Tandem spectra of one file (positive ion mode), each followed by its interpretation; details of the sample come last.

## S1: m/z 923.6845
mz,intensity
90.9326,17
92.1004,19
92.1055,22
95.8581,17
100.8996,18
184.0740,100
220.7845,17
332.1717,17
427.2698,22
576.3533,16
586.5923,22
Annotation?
Likely formula C52H92NO9P ([M+NH4]+, ion C52H96N2O9P+). Eluted at 164 s. Collision energy 30.

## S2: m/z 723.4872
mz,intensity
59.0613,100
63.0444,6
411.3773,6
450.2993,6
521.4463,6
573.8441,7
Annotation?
Fragments with one fitting formula: 63.0444 C2H7O2+, 59.0613 C2H7N2+. No formula scored well. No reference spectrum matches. Eluted at 157 s. Collision energy 30.

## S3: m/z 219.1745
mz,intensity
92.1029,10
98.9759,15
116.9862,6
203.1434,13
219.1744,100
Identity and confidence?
Tentative composition C15H23O+. Eluted at 157 s. Collision energy 30.

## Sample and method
Organism: Homo sapiens
Instrument: Thermo Q Exactive Orbitrap
Run details: extract: methanol; method: positive ion mode, C18 reversed phase; material: melanoma cells; strain: A375; chromatography: Reversed phase; Phenomenex Kinetex C18 (30 x 2.1mm,1.7 um)
Data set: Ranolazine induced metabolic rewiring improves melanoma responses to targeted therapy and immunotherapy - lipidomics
